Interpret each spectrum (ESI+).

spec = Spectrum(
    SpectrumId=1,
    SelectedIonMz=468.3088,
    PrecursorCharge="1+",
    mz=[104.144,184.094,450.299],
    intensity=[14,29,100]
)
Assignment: The ion is C22H47NO7P+. Class: Glycerophospholipids. This scan alone may not settle the call. It comes off at 6.2 min.
Assigned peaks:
- 450.299 = C22H45NO6P+ (H2O lost)

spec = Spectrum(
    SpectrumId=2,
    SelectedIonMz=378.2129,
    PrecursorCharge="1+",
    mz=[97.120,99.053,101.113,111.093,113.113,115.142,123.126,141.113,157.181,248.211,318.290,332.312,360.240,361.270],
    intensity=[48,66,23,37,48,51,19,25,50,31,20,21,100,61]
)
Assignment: Low-mass fragments fit 141.113 C6H13N4+. No confident formula. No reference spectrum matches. It comes off at 6.2 min.

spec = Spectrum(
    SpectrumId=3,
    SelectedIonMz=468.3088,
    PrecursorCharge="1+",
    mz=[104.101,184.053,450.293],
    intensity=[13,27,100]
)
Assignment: Best ion formula, uncertain: C22H47NO7P+. This scan alone may not settle the call. It comes off at 6.4 min.

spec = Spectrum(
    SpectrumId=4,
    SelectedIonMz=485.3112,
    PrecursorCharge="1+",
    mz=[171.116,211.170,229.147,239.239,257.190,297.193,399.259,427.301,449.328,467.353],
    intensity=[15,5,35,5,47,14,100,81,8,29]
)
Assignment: The ion is C26H45O8+. This ion alone may not settle the call. Much of the strong signal is not assigned to this ion. It comes off at 6.3 min.

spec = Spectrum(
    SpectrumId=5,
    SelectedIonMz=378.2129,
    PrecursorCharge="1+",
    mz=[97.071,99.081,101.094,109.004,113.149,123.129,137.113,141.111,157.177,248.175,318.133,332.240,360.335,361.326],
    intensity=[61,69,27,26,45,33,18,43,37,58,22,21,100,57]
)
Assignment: Low-mass fragments fit 99.081 C6H11O+. No confident formula. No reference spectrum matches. It comes off at 6.4 min.

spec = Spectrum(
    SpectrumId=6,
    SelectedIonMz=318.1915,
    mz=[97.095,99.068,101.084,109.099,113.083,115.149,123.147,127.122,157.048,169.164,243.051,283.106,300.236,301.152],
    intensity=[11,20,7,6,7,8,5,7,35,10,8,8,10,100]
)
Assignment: Best ion formula, uncertain: C15H28NO6+. This scan alone may not settle the call. It comes off at 6.3 min.

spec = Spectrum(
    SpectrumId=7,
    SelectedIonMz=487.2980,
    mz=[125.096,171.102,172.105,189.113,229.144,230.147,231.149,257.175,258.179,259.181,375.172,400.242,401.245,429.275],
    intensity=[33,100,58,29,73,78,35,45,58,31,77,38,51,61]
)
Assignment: Best ion formula, uncertain: C29H44O4P+. This scan alone may not settle the call. It comes off at 6.3 min.

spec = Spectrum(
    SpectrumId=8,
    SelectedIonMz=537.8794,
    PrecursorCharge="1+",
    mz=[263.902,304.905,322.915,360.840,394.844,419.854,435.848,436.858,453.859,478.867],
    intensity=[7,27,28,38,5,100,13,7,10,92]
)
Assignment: Likely inorganic or metal-containing ion. It comes off at 6.2 min.

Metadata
Organism: Homo sapiens
Mass spectrometer: LTQ Velos ETD
This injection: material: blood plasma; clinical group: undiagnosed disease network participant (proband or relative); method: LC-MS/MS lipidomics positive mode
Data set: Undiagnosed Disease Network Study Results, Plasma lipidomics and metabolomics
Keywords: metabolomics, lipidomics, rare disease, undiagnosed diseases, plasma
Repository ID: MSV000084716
